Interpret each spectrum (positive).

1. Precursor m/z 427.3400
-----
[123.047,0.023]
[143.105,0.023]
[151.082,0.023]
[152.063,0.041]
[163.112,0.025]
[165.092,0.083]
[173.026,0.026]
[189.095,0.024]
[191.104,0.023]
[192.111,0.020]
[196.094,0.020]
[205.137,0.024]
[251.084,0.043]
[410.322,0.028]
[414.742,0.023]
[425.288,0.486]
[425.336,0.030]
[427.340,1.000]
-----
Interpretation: The ion is C23H48NaO5+. Another ion of the same compound would help confirm this. Observed at 6.0 min.

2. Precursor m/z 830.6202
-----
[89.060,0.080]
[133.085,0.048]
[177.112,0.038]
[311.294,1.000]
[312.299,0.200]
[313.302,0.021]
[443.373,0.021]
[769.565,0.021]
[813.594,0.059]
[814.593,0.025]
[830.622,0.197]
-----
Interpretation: Likely CCCCCCCCCCCCCCCCCC(=O)OCCOCCOCCOCCOCCOCCOCCOCCOCCOCCOCCOCCO or a close isomer (C42H84O14, [M+NH4]+). Observed at 6.0 min.
Annotated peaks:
- 89.060 C4H9O2+
- 133.085 C6H13O3+
- 311.294 C20H39O2+
- 813.594 C42H85O14+
- 830.622 C42H88NO14+ precursor
Structure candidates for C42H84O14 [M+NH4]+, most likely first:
- CCCCCCCCCCCCCCCCCC(=O)OCCOCCOCCOCCOCCOCCOCCOCCOCCOCCOCCOCCO (72%)
- something else (28%)

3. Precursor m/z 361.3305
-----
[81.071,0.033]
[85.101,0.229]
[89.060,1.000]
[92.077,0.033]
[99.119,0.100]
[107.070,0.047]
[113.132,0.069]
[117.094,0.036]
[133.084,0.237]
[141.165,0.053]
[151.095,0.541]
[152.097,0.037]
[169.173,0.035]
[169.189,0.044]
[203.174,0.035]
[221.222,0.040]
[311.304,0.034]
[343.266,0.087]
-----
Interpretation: C21H45O4+; most likely C21H44O4 as [M+H]+. No structure assigned. This scan alone may not settle the call. Observed at 6.1 min.
Annotated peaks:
- 85.101 C6H13+
- 107.070 C4H11O3+
- 113.132 C8H17+
- 141.165 C10H21+
Structure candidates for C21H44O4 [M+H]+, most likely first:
- 2-[2-(2-pentadecoxyethoxy)ethoxy]ethanol, CCCCCCCCCCCCCCCOCCOCCOCCO (41%)
- 2-[2-[2-(3,7,11-trimethyldodecoxy)ethoxy]ethoxy]ethanol, CC(C)CCCC(C)CCCC(C)CCOCCOCCOCCO (4%)
- something else (55%)

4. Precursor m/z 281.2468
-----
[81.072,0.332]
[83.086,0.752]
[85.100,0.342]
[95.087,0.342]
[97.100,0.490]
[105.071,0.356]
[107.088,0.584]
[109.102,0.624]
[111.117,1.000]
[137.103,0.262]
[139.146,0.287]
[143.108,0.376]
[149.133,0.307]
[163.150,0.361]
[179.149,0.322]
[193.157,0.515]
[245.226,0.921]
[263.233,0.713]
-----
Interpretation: The ion is C18H33O2+. Observed at 6.2 min.

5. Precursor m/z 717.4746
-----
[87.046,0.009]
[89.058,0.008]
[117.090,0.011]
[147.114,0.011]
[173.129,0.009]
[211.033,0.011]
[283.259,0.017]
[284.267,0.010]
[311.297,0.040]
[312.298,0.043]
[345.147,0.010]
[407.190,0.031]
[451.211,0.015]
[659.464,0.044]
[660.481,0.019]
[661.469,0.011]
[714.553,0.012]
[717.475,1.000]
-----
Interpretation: The ion is C36H70NaO12+. This scan alone may not settle the call. Observed at 6.2 min.

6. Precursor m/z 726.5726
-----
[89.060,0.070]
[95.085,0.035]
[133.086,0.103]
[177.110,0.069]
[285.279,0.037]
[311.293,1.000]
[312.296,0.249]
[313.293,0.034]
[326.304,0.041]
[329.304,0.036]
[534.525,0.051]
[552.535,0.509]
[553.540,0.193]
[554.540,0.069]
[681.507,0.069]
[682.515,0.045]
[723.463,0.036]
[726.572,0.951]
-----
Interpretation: The ion is C38H80NO11+. This scan alone may not settle the call. Observed at 6.2 min.
Annotated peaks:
- 311.293 C20H39O2+
- 534.525 C35H68NO2+
- 552.535 C35H70NO3+
- 726.572 C38H80NO11+ precursor

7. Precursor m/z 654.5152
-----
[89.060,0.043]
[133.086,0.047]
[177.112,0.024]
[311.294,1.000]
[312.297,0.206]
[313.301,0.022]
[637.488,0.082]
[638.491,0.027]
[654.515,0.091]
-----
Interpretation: Likely CCCCCCCCCCCCCCCCCC(=O)OCCOCCOCCOCCOCCOCCOCCOCCO or a close isomer (C34H68O10, [M+NH4]+). Observed at 6.2 min.
Annotated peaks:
- 311.294 C20H39O2+
- 637.488 C34H69O10+
- 654.515 C34H72NO10+ precursor
Structure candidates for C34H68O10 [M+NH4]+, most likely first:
- CCCCCCCCCCCCCCCCCC(=O)OCCOCCOCCOCCOCCOCCOCCOCCO (73%)
- something else (27%)

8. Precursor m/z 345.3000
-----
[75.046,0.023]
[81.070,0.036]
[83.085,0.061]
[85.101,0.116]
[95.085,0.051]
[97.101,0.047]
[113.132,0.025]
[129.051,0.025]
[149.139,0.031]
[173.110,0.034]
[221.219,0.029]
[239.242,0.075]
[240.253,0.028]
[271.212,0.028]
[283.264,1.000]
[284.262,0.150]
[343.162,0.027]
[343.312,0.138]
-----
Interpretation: [M+H]+ of C20H40O4; a weak lead is 2-(2-hydroxyethoxy)ethyl hexadecanoate, CCCCCCCCCCCCCCCC(=O)OCCOCCO or something close to it. This scan alone may not settle the call. Observed at 6.2 min.
Annotated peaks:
- 83.085 C6H11+
- 85.101 C6H13+
- 95.085 C7H11+
- 97.101 C7H13+
- 283.264 C18H35O2+
Structure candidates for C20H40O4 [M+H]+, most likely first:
- 2-(2-hydroxyethoxy)ethyl hexadecanoate, CCCCCCCCCCCCCCCC(=O)OCCOCCO (62%)
- something else (38%)

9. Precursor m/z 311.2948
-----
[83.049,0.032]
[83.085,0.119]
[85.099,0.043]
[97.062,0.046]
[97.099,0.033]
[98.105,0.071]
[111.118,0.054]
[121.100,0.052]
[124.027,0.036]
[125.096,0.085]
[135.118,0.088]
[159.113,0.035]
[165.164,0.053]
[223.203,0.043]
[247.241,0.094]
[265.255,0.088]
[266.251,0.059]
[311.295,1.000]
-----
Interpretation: The ion is C20H39O2+. May be an in-source fragment. Observed at 6.3 min.

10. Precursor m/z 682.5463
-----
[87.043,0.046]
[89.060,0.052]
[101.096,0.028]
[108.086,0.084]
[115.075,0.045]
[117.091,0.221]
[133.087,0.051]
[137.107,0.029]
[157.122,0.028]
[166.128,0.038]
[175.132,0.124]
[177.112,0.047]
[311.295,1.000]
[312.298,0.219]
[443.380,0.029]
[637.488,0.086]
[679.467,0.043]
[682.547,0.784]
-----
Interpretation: [M+NH4]+ of C36H72O10; a weak lead is CCCCCCCCCCCCCCCCCC(=O)OCCOCCOCCOCCOCCOCCOCCOCCOCC or something close to it. Observed at 6.3 min.
Annotated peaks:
- 87.043 C4H7O2+
- 115.075 C6H11O2+
- 117.091 C6H13O2+
- 311.295 C20H39O2+
- 637.488 C34H69O10+
- 682.547 C36H76NO10+ precursor
Structure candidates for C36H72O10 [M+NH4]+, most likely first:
- CCCCCCCCCCCCCCCCCC(=O)OCCOCCOCCOCCOCCOCCOCCOCCOCC (63%)
- CCCCCCCCC=CCCCCCCCCOCCOCCOCCOCCOCCOCCOCCOCCOCCO (4%)
- something else (33%)

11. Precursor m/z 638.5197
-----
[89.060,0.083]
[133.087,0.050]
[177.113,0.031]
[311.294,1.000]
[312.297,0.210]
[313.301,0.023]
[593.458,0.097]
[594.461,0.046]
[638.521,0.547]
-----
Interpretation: Tentative composition C34H72NO9+. This scan alone may not settle the call. Observed at 6.3 min.
Annotated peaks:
- 311.294 C20H39O2+
- 638.521 C34H72NO9+ precursor

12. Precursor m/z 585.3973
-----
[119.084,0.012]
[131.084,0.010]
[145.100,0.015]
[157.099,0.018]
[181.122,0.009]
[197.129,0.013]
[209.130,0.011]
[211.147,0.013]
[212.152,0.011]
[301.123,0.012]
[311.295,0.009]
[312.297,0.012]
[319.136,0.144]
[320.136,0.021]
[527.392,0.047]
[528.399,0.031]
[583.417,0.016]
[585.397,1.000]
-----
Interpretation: Tentative composition C30H58NaO9+. Observed at 6.4 min.
Annotated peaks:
- 181.122 C11H17O2+
- 311.295 C20H39O2+
- 319.136 C12H24NaO8+
- 585.397 C30H58NaO9+ precursor

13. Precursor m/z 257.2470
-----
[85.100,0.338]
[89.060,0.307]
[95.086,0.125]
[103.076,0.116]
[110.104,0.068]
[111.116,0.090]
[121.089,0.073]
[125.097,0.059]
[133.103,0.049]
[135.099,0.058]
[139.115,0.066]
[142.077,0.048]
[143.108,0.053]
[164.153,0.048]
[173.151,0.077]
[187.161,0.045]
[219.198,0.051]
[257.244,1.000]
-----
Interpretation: Low-mass fragments fit 111.116 C8H15+, 103.076 C5H11O2+, 89.060 C4H9O2+. Observed at 6.4 min.

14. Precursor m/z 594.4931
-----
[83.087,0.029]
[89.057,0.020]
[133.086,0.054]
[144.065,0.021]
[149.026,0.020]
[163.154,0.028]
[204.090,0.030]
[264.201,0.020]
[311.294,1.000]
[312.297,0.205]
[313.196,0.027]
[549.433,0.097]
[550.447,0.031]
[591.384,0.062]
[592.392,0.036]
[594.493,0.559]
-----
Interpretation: Low-mass fragments fit 133.086 C6H13O3+. Candidate ion formulas, none certain: C32H68NO8+ (score 0.43, explains 43%). Observed at 6.5 min.

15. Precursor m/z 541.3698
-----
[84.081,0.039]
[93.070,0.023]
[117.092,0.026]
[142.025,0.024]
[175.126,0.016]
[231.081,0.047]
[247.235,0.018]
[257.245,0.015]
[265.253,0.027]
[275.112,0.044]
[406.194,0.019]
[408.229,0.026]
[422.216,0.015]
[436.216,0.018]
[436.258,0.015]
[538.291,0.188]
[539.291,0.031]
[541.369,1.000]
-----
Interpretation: Low-mass fragments fit 117.092 C6H13O2+, 93.070 C7H9+, 84.081 C5H10N+. Observed at 6.5 min.

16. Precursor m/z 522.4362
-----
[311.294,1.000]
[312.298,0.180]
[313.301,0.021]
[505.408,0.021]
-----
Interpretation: The ion is C28H60NO7+. Much of the strong signal is not assigned to this ion. Observed at 6.5 min.

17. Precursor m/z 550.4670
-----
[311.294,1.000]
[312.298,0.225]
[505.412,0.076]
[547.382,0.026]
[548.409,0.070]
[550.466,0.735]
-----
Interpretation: The ion is C30H64NO7+. Much of the strong signal is not assigned to this ion. Observed at 6.6 min.

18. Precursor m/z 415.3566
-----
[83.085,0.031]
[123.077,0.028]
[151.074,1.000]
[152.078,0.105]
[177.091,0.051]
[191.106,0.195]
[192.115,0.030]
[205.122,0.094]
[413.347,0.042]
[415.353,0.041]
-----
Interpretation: Tentative composition C28H47O2+. This scan alone may not settle the call. Observed at 6.6 min.

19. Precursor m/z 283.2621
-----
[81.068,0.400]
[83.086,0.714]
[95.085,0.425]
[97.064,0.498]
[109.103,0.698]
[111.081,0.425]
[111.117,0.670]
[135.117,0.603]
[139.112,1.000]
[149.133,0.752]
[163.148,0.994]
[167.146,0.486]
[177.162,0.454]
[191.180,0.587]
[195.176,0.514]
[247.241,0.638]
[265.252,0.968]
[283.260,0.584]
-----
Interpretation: Mass differences fit H2O to 265.252, 2 H2O to 247.241. Candidate ion formulas, none certain: C18H35O2+ (score 0.86, explains 53%). The first would be C18H34O2 as [M+H]+. Under C18H35O2+: peaks explained: 265.252 C18H33O+, 247.241 C18H31+, 149.133 C11H17+, 139.112 C9H15O+, 135.117 C10H15+, 111.117 C8H15+, 111.081 C7H11O+, 97.064 C6H9O+, 95.085 C7H11+, 83.086 C6H11+. Observed at 6.6 min.

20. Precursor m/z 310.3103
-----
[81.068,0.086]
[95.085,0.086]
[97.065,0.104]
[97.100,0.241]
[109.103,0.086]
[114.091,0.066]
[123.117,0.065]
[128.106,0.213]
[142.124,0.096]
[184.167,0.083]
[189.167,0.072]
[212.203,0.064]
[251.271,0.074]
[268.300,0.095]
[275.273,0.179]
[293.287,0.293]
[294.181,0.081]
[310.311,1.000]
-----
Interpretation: The ion is C20H40NO+. Observed at 6.6 min.

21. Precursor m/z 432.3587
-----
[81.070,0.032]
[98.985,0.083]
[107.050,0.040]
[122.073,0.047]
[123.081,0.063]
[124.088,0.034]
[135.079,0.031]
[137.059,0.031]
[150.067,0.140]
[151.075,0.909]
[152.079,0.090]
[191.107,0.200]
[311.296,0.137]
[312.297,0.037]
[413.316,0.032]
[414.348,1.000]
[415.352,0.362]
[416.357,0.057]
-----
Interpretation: Mass differences fit H2O to 414.348. Low-mass fragments fit 123.081 C8H11O+. Observed at 6.6 min.

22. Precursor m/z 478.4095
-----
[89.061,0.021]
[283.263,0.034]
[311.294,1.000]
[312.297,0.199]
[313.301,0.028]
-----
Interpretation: The ion is C26H56NO6+. Much of the strong signal is not assigned to this ion. Observed at 6.7 min.

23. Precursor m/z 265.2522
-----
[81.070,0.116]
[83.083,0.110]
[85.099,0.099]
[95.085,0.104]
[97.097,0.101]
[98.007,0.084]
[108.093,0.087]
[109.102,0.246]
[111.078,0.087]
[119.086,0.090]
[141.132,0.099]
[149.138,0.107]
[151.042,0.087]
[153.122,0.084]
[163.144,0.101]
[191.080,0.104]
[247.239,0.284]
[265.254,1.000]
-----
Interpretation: The ion is C18H33O+. Observed at 6.7 min.

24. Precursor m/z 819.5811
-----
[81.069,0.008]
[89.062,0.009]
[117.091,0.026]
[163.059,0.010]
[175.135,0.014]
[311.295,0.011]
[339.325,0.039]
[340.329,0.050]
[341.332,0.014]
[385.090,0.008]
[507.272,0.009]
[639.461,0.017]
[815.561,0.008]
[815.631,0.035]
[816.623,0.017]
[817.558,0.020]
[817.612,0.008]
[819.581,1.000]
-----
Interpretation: Tentative composition C42H84NaO13+. Another ion of the same compound would help confirm this. Observed at 6.7 min.

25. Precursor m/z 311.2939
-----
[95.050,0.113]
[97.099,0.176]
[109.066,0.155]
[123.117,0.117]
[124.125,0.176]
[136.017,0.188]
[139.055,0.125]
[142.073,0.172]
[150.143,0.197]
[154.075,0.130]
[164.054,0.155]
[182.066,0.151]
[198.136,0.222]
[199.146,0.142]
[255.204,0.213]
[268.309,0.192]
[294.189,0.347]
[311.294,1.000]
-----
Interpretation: Tentative composition C20H39O2+. Observed at 6.7 min.

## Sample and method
Species: Homo sapiens
Acquired on: maXis
Material: feces (swab extract)
Extract: 90% ethanol
Data set: AMG 500 09202016
Tags: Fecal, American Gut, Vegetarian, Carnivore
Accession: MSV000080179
